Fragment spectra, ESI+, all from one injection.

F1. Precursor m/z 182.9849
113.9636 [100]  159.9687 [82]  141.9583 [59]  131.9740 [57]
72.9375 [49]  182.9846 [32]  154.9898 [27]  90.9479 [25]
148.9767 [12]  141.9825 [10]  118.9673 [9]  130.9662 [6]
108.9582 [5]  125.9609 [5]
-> Likely inorganic or metal-containing ion. Confidence 0.80. Elutes at 1199 s.

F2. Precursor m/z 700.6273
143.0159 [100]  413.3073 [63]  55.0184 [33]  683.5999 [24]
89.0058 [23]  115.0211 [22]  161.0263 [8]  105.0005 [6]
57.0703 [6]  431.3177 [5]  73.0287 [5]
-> Ion formula probably C42H86NO4S+. Confidence 0.57. Elutes at 1205 s.
Chance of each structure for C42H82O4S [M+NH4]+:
octadecyl 3-(3-octadecoxy-3-oxopropyl)sulfanylpropanoate, CCCCCCCCCCCCCCCCCCOC(=O)CCSCCC(=O)OCCCCCCCCCCCCCCCCCC, p=30%
CC(C)CCCCCCCCCCCCCCCOC(=O)CCSCCC(=O)OCCCCCCCCCCCCCCCC(C)C, p=12%
CCCCCCCCC(CCCCCCCC)COC(=O)CCSCCC(=O)OCC(CCCCCCCC)CCCCCCCC, p=6%
other, p=52%
Peak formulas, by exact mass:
55.0184 = C3H3O+
57.0703 = C4H9+
73.0287 = C3H5O2+
89.0058 = C3H5OS+
105.0005 = C3H5O2S+
115.0211 = C5H7OS+
143.0159 = C6H7O2S+
161.0263 = C6H9O3S+
431.3177 = C24H47O4S+
683.5999 = C42H83O4S+ (NH3 lost)

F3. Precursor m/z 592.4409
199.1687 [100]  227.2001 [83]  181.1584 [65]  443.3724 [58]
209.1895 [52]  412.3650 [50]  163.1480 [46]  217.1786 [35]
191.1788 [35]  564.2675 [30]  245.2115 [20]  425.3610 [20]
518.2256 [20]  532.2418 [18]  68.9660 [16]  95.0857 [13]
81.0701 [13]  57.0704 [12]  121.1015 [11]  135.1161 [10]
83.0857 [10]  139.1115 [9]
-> Ranked ion formulas (unconfirmed): C31H62NO9+ (score 0.64, explains 69%). Assuming C31H62NO9+: fragments: 443.3724 C26H51O5+, 425.3610 C26H49O4+, 245.2115 C14H29O3+, 227.2001 C14H27O2+, 217.1786 C12H25O3+, 209.1895 C14H25O+, 199.1687 C12H23O2+, 191.1788 C14H23+, 181.1584 C12H21O+, 163.1480 C12H19+, 139.1115 C9H15O+, 135.1161 C10H15+, 121.1015 C9H13+, 95.0857 C7H11+, 83.0857 C6H11+, 81.0701 C6H9+, 57.0704 C4H9+. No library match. Elutes at 1207 s.

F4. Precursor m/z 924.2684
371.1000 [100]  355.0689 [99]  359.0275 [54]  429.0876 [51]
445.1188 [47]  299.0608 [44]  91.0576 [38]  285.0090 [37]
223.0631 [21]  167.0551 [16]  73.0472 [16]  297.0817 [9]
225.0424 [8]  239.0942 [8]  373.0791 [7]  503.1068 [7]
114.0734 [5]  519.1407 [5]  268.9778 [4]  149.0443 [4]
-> Likely siloxane background ion. Confidence 0.95. Elutes at 1211 s.

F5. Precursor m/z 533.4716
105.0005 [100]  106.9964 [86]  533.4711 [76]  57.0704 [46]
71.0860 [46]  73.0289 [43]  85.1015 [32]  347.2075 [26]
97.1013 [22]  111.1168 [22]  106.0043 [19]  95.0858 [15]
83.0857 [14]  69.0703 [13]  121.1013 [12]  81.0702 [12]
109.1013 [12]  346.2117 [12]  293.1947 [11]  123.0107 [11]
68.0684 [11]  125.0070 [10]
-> Small ions: 121.1013 C9H13+, 111.1168 C8H15+, 109.1013 C8H13+, 97.1013 C7H13+, 95.0858 C7H11+, 85.1015 C6H13+, 83.0857 C6H11+, 81.0702 C6H9+, 71.0860 C5H11+, 69.0703 C5H9+. Formula: undetermined. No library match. Elutes at 1221 s.

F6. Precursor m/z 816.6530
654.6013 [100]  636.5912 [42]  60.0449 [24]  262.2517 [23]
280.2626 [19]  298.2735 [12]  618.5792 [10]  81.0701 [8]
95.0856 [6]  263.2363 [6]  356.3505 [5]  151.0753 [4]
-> A weak lead: HexCer 40:1;O4, C46H89NO10, [M+H]+. Confidence 0.66. Elutes at 1222 s.
Peak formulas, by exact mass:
60.0449 = C2H6NO+
81.0701 = C6H9+
95.0856 = C7H11+
151.0753 = C9H11O2+
262.2517 = C18H32N+
263.2363 = C18H31O+
280.2626 = C18H34NO+
298.2735 = C18H36NO2+
356.3505 = C22H46NO2+
618.5792 = C40H76NO3+ (C6H14O7 lost)
636.5912 = C40H78NO4+ (C6H12O6 lost)
654.6013 = C40H80NO5+ (C6H10O5 lost)

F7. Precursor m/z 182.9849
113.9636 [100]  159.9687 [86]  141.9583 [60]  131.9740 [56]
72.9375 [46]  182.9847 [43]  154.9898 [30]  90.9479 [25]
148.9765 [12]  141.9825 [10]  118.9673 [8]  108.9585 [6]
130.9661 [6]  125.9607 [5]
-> Likely inorganic or metal-containing ion. Confidence 0.80. Elutes at 1227 s.

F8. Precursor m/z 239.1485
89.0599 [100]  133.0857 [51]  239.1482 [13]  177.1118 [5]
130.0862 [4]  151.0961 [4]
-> Likely pentaethylene glycol, OCCOCCOCCOCCOCCO (C10H22O6, [M+H]+). Likely class: Organooxygen compounds. Confidence 0.90. Elutes at 1229 s.
Chance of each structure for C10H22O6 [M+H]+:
pentaethylene glycol, OCCOCCOCCOCCOCCO, p=90%
other, p=10%
Peak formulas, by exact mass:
89.0599 = C4H9O2+ (C6H14O4 lost)
133.0857 = C6H13O3+ (C4H10O3 lost)
151.0961 = C6H15O4+ (C4H8O2 lost)
177.1118 = C8H17O4+ (C2H6O2 lost)
239.1482 = C10H23O6+ precursor

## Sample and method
Organism: Solanum
Mass spectrometer: Q Exactive Plus
Preparation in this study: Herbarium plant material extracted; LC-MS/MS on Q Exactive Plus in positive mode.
Material: herbarium plant specimen
Method: positive mode, Q Exactive Plus
Project: RFA Herbarium Solanum samples 2018
Keywords: Solanum, Herbarium
MassIVE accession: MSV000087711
